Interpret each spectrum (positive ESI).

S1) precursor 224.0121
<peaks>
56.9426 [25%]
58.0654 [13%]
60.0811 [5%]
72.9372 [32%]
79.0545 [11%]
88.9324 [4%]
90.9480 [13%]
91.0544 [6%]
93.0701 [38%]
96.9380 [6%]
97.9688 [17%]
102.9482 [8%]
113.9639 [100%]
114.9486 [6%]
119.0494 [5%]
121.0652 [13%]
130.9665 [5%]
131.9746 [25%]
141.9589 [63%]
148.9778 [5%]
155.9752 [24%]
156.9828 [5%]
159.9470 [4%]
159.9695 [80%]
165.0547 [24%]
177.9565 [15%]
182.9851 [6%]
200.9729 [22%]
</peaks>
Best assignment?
Reads as inorganic or metal-containing ion. Confidence 0.80. Retention time: 8.7 min.

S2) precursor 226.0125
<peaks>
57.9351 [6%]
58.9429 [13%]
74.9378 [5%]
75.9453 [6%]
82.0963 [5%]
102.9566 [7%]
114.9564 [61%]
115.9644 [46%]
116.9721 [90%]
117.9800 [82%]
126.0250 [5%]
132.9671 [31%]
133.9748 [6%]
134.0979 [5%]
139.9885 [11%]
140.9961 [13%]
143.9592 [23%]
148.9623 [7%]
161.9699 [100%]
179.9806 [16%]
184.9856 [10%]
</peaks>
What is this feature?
Reads as inorganic or metal-containing ion. Confidence 0.80. Retention time: 8.7 min.

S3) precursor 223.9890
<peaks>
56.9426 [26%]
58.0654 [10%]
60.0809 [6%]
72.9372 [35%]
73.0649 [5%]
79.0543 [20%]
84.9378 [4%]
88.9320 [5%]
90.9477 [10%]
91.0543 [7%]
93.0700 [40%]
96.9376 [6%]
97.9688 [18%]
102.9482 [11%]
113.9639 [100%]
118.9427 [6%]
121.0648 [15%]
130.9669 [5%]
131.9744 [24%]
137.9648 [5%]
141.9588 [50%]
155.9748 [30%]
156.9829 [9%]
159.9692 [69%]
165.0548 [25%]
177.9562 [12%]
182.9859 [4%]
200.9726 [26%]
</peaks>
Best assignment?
Reads as inorganic or metal-containing ion. Confidence 0.80. Retention time: 8.7 min.

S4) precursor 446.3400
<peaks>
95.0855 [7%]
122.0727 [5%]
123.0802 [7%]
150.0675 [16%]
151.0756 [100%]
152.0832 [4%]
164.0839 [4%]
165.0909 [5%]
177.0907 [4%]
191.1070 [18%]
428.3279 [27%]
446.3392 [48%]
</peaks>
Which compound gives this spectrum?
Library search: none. Formula candidates: C26H44N3O3+ (100% of fragment height). The first would be C26H43N3O3 as [M+H]+. Assuming C26H44N3O3+: assigned ions: 428.3279 C26H42N3O2+, 191.1070 C12H15O2+, 165.0909 C10H13O2+, 151.0756 C9H11O2+, 150.0675 C7H8N3O+, 123.0802 C8H11O+, 95.0855 C7H11+. Losses from the precursor: H2O to 428.3279. Retention time: 8.7 min.

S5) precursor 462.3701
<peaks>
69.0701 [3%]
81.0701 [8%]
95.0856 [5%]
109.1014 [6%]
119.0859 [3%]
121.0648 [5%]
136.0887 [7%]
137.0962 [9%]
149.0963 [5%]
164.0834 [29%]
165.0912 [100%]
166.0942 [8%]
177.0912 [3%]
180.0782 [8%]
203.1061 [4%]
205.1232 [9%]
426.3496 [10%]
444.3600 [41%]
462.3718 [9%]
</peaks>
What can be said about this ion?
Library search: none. Formula candidates: C27H48N3O3+ (95% of fragment height); C25H53NO4P+ (95% of fragment height). The first would be C27H47N3O3 as [M+H]+. Assuming C27H48N3O3+: assigned ions: 444.3600 C27H46N3O2+, 426.3496 C27H44N3O+, 205.1232 C13H17O2+, 165.0912 C10H13O2+, 149.0963 C10H13O+, 137.0962 C9H13O+, 121.0648 C8H9O+, 109.1014 C8H13+, 95.0856 C7H11+, 81.0701 C6H9+. Losses from the precursor: H2O to 444.3600. Retention time: 8.8 min.

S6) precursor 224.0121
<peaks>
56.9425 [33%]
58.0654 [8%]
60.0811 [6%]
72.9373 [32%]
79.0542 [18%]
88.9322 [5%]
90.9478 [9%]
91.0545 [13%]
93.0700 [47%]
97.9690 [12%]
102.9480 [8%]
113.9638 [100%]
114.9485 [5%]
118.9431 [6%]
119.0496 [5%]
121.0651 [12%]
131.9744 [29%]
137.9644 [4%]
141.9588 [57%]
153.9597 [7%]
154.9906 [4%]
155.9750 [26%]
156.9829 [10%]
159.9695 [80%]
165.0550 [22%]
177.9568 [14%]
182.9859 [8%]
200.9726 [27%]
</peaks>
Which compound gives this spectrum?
Reads as inorganic or metal-containing ion. Confidence 0.80. Retention time: 8.8 min.

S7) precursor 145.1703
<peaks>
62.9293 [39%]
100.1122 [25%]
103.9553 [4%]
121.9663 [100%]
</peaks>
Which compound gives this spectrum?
C8H21N2+; most likely C8H20N2 as [M+H]+. No structure assigned. Some main peaks are unassigned, so the spectrum may be mixed. Retention time: 8.8 min.

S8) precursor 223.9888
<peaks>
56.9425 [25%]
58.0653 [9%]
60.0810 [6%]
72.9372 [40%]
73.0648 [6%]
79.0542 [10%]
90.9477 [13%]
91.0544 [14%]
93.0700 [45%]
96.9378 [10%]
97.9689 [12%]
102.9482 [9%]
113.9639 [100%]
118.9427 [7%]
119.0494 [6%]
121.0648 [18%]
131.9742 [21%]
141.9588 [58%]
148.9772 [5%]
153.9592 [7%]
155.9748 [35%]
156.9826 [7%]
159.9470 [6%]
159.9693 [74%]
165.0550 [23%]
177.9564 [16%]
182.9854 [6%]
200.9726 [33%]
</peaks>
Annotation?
Reads as inorganic or metal-containing ion. Confidence 0.80. Retention time: 8.8 min.

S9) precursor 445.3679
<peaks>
55.0547 [4%]
69.0700 [6%] C5H9+
81.0699 [9%] C6H9+
84.0394 [4%]
84.8733 [4%]
95.0854 [3%]
109.1012 [6%] C8H13+
137.0962 [13%] C9H13O+
144.8438 [4%]
149.0961 [22%] C10H13O+
165.0913 [100%] C10H13O2+
410.8059 [5%]
</peaks>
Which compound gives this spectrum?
C29H49O3+; most likely C29H48O3 as [M+H]+. No structure assigned. A better scan would help confirm this. Confidence 0.82. Retention time: 8.8 min.
Ranked candidates for C29H48O3 [M+H]+: Cc1c(C)c2c(c(C)c1O)CCC(C)(CCCC(C)CCCC(C)CCCC(C)C=O)O2 (in silico) (7%) | Cc1c(C)c2c(c(C)c1O)CCC(C)(CCCC(C)CCCC(C)CCCC1(C)CO1)O2 (in silico) (3%) | Cc1c(C)c2c(c(C)c1O)CC(=O)C(C)(CCCC(C)CCCC(C)CCCC(C)C)O2 (3%) | something else (87%)

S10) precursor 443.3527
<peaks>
55.0547 [10%] C4H7+
67.0544 [8%] C5H7+
69.0700 [18%] C5H9+
81.0699 [19%] C6H9+
93.0701 [6%] C7H9+
95.0859 [16%] C7H11+
107.0859 [11%] C8H11+
109.1013 [16%] C8H13+
123.1175 [6%] C9H15+
135.0803 [7%] C9H11O+
137.0965 [10%] C9H13O+
149.0965 [11%] C10H13O+
165.0913 [100%] C10H13O2+
173.1810 [5%]
175.2109 [5%]
205.1224 [6%] C13H17O2+
219.1388 [9%] C14H19O2+
232.7412 [5%]
237.0864 [6%]
352.2339 [6%]
368.8889 [6%]
</peaks>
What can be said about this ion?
Composition C29H47O3+; not identified further. A better scan would help confirm this. Confidence 0.91. Retention time: 8.8 min.

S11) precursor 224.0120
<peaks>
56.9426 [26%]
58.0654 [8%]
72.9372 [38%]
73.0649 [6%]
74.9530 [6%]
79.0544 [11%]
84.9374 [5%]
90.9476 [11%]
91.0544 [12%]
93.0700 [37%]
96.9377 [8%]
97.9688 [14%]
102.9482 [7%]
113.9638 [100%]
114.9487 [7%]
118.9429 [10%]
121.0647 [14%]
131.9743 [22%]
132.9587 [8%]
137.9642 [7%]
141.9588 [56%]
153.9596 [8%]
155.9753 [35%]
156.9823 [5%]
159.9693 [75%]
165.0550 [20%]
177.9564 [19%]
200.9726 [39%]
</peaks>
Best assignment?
Reads as inorganic or metal-containing ion. Confidence 0.80. Retention time: 8.8 min.

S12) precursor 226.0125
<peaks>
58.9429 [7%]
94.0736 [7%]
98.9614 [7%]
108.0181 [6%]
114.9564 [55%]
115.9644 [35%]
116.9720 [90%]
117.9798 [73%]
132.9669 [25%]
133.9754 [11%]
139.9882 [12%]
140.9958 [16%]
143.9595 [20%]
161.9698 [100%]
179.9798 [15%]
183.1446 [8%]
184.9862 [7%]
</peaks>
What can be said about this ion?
Reads as inorganic or metal-containing ion. Confidence 0.80. Retention time: 8.8 min.

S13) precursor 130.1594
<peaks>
57.0702 [11%] C4H9+ (loss of C4H11N)
74.0238 [1%]
74.0965 [12%] C4H12N+ (loss of C4H8)
77.9988 [4%]
87.0042 [16%]
88.1122 [39%] C5H14N+ (loss of C3H6)
113.9640 [3%]
130.1593 [100%] precursor
</peaks>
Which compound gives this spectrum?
Composition C8H20N+; not identified further. A better scan would help confirm this. Confidence 0.98. Retention time: 8.8 min.

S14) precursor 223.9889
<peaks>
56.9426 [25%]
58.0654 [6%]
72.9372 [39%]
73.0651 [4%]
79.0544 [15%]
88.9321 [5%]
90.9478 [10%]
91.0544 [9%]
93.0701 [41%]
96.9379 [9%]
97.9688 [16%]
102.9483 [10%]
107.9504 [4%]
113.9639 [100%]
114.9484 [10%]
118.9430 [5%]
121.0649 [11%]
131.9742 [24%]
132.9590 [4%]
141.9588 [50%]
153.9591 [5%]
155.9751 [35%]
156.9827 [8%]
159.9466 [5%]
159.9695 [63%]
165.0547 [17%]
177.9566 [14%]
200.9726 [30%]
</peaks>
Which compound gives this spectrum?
Reads as inorganic or metal-containing ion. Confidence 0.80. Retention time: 8.9 min.

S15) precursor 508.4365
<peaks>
55.0545 [5%] C4H7+
90.0016 [5%]
149.0966 [12%] C10H13O+
165.0911 [100%] C10H13O2+
389.3051 [35%]
427.3566 [16%] C29H47O2+ (loss of C2H11NO2)
</peaks>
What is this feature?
C31H58NO4+; most likely C31H54O4 as [M+NH4]+. No structure assigned. Confidence 0.84. Retention time: 8.9 min.

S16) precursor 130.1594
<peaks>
57.0703 [10%] C4H9+ (loss of C4H11N)
74.0965 [13%] C4H12N+ (loss of C4H8)
77.9987 [2%]
86.0963 [2%] C5H12N+ (loss of C3H8)
87.0042 [8%]
88.1122 [41%] C5H14N+ (loss of C3H6)
113.9642 [1%]
130.1593 [100%] precursor
</peaks>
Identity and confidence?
Composition C8H20N+; not identified further. A better scan would help confirm this. Confidence 0.98. Retention time: 8.9 min.

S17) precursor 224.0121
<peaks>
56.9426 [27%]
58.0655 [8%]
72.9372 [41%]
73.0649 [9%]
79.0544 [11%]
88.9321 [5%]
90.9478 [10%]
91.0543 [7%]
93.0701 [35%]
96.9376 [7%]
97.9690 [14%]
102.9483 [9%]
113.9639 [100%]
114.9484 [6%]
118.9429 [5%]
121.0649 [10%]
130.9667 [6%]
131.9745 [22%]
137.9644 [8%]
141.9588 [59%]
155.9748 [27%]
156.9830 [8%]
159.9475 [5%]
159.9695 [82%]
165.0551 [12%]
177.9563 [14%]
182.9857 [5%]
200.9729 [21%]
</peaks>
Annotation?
Reads as inorganic or metal-containing ion. Confidence 0.80. Retention time: 8.9 min.

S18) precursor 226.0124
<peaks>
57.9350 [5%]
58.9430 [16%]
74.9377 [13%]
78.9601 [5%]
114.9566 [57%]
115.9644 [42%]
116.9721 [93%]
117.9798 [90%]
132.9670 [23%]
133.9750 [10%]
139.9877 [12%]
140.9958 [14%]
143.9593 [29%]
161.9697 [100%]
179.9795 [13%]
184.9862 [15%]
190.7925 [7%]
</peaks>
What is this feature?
Reads as inorganic or metal-containing ion. Confidence 0.80. Retention time: 8.9 min.

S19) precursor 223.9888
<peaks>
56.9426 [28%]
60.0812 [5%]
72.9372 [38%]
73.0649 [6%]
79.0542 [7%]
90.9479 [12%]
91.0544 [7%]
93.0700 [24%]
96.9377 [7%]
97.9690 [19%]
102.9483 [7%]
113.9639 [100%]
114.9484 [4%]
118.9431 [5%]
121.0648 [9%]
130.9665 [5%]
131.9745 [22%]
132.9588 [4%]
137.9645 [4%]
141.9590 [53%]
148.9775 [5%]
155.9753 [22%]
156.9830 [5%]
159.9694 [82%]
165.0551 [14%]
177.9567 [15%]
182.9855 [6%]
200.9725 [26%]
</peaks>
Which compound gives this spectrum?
Reads as inorganic or metal-containing ion. Confidence 0.80. Retention time: 8.9 min.

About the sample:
Source: Mus musculus
Mass spectrometer: Q Exactive
Project: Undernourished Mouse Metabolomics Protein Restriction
